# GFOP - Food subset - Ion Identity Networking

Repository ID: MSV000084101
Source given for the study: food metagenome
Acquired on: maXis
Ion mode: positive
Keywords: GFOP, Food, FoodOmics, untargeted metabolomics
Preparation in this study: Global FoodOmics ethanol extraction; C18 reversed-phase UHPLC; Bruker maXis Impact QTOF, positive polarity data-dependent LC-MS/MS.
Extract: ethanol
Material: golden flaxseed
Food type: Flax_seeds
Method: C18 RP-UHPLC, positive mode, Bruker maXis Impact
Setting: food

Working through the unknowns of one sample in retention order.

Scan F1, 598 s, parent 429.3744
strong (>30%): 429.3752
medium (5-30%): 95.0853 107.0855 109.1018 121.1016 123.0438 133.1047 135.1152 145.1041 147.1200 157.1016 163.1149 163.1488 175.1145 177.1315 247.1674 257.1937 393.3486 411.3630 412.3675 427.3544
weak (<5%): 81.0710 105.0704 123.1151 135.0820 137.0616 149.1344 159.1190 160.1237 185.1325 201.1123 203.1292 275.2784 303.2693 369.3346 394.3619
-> Tentative composition C29H49O2+.

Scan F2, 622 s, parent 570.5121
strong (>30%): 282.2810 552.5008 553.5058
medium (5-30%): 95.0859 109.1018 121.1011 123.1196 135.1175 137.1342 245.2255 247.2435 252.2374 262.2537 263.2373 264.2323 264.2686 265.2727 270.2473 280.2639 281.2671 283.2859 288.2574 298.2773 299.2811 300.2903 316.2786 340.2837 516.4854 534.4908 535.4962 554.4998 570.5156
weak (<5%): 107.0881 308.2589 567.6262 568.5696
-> Tentative composition C34H68NO5+. This spectrum alone may not be enough to confirm it. Confidence 0.75.
Fragment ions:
  95.0859 C7H11+
  109.1018 C8H13+
  121.1011 C9H13+
  135.1175 C10H15+
  262.2537 C18H32N+
  263.2373 C18H31O+
  264.2323 C17H30NO+
  264.2686 C18H34N+
  280.2639 C18H34NO+
  300.2903 C18H38NO2+
  534.4908 C34H64NO3+ (loss of 2 H2O)
  552.5008 C34H66NO4+ (loss of H2O)
  570.5156 precursor

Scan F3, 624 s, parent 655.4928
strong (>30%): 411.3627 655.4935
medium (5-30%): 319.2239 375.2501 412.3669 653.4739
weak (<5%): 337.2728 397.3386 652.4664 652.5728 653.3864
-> Tentative composition C39H68NaO6+. A better scan would help confirm this. Confidence 0.73.
Fragment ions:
  319.2239 C18H32NaO3+
  337.2728 C19H38NaO3+
  375.2501 C21H36NaO4+
  411.3627 C29H47O+
  655.4935 precursor

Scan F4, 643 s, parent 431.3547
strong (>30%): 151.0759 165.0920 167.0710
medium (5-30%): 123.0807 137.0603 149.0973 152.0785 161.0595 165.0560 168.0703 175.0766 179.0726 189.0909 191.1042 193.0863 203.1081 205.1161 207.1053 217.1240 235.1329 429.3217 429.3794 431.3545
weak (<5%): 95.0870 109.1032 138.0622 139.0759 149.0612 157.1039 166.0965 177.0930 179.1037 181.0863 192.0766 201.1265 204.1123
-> Likely formula C28H46O3 ([M+H]+, ion C28H47O3+). Confidence 0.71.
Fragment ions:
  123.0807 C8H11O+
  137.0603 C8H9O2+
  149.0973 C10H13O+
  151.0759 C9H11O2+
  161.0595 C10H9O2+
  165.0920 C10H13O2+
  167.0710 C9H11O3+
  175.0766 C11H11O2+
  181.0863 C10H13O3+
  189.0909 C12H13O2+
  193.0863 C11H13O3+
  235.1329 C14H19O3+
  431.3545 precursor
Ranked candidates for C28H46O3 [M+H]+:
  11% CC1=C(C)C2=C(CCC(C)(CCCC(C)CCCC(C)CCCC(C)C)O2)C(=O)C1=O
  6% CC(=CCC1=C(O)C(C)=C(C)C(=O)C1=O)CCCC(C)CCCC(C)CCCC(C)C
  5% Cc1c(O)cc2c(c1C)OC(C)(CCCC(C)CCCC(C)CCCC(C)C)CC2=O
  3% Cc1c(O)cc2c(c1C=O)OC(C)(CCCC(C)CCCC(C)CCCC(C)C)CC2
  75% other

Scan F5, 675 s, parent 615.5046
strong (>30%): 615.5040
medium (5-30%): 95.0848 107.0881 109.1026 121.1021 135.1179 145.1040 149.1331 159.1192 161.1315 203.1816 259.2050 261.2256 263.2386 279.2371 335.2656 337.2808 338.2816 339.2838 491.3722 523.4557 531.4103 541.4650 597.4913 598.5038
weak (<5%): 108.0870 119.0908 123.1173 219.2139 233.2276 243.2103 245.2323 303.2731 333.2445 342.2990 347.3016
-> Low-mass fragments fit 149.1331 C11H17+, 123.1173 C9H15+.

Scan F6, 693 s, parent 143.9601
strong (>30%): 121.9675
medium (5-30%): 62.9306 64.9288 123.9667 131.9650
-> Likely inorganic or metal-containing ion. Confidence 0.80.

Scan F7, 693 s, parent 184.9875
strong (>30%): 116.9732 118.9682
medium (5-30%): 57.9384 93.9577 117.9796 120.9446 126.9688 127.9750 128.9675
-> Likely inorganic or metal-containing ion. Confidence 0.80.

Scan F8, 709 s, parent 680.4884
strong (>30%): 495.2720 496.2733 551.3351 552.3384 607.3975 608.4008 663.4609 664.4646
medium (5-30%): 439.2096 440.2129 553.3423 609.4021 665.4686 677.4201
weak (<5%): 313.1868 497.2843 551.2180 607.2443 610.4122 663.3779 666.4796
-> Mass differences fit NH3 to 663.4609. Tentative formulas, best first: C35H71NO9P+, score 0.14.

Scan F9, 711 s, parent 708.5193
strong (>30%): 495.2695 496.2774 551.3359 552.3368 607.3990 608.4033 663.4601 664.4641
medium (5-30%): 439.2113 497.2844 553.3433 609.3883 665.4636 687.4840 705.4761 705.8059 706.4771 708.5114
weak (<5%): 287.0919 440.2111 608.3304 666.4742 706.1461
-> Tentative formulas, best first: C37H75NO9P+, score 0.24.

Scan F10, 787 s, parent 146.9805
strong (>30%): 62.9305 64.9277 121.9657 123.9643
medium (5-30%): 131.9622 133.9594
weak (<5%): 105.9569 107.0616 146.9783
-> Likely inorganic or metal-containing ion. Confidence 0.80.

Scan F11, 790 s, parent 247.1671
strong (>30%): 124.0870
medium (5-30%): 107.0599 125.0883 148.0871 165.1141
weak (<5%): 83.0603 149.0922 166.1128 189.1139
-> Tentative composition C12H19N6+. Confidence 0.74.
Fragment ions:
  107.0599 C6H7N2+
  124.0870 C6H10N3+
  148.0871 C8H10N3+ (loss of C4H9N3)
  165.1141 C8H13N4+ (loss of C4H6N2)

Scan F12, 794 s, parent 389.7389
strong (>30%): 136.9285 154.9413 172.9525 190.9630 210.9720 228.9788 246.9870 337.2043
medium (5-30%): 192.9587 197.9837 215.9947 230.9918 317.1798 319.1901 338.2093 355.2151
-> Likely inorganic or metal-containing ion. Confidence 0.80.
